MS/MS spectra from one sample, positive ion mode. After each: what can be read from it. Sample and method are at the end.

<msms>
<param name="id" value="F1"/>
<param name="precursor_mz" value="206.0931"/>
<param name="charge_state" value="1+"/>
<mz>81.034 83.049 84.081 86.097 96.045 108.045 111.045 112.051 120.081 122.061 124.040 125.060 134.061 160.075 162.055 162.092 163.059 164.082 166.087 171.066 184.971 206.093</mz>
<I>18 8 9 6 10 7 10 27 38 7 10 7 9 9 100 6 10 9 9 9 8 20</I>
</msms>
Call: Ion formula probably C10H12N3O2+. Estimated probability 0.63. Elutes at 0.5 min.
Annotated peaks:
206.093 precursor
166.087 C9H12NO2+ loss of CN2
164.082 C8H10N3O+ loss of C2H2O
162.055 C9H8NO2+ loss of CH4N2
134.061 C8H8NO+ loss of C2H4N2O
125.060 C7H9O2+ loss of C3H3N3
124.040 C6H6NO2+ loss of C4H6N2
122.061 C7H8NO+ loss of C3H4N2O
120.081 C8H10N+ loss of C2H2N2O2
112.051 C4H6N3O+ loss of C6H6O
111.045 C6H7O2+ loss of C4H5N3
108.045 C6H6NO+ loss of C4H6N2O
96.045 C5H6NO+
83.049 C5H7O+
81.034 C5H5O+

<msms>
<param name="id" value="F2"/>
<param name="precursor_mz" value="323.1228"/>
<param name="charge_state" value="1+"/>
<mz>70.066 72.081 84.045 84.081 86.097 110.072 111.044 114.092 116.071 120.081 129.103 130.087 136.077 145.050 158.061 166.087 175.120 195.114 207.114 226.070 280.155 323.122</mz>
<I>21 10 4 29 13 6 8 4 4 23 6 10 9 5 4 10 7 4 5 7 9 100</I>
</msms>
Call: Fragments with one fitting formula: 145.050 C6H9O4+, 136.077 C8H10NO+, 130.087 C6H12NO2+, 129.103 C6H13N2O+, 120.081 C8H10N+, 116.071 C5H10NO2+, 114.092 C6H12NO+, 111.044 C6H7O2+, 110.072 C5H8N3+, 86.097 C5H12N+, 84.081 C5H10N+, 84.045 C4H6NO+, 72.081 C4H10N+, 70.066 C4H8N+. Possible markers: 136.077 (tyrosine immonium), 120.081 (phenylalanine immonium), 110.072 (histidine immonium). No formula scored well. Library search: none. Elutes at 0.5 min.

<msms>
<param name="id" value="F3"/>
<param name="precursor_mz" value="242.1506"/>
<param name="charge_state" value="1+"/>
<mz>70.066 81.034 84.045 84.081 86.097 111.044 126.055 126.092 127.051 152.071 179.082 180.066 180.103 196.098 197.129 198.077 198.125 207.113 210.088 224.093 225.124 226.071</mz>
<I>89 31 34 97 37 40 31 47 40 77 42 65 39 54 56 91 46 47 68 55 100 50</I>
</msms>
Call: Ion formula probably C11H20N3O3+. Estimated probability 0.57. Elutes at 0.5 min.
Annotated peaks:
225.124 C11H17N2O3+ loss of NH3
207.113 C11H15N2O2+ loss of H2O + NH3
198.125 C9H16N3O2+ loss of C2H4O
197.129 C10H17N2O2+ loss of CH3NO
196.098 C10H14NO3+ loss of CH6N2
180.103 C10H14NO2+ loss of CH6N2O
179.082 C9H11N2O2+ loss of C2H9NO
152.071 C8H10NO2+ loss of C3H10N2O
127.051 C5H7N2O2+
126.092 C7H12NO+
126.055 C6H8NO2+
111.044 C6H7O2+
86.097 C5H12N+
84.081 C5H10N+
84.045 C4H6NO+
81.034 C5H5O+
70.066 C4H8N+

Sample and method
Source: Homo sapiens
Mass spectrometer: Q Exactive
Preparation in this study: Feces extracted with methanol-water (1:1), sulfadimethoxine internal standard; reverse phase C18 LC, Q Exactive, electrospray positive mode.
Sample: material form: aqueous; treatment: omnivore diet; extract: methanol-water (1:1); material: feces; method: Q Exactive, C18 reverse phase, positive mode
Project: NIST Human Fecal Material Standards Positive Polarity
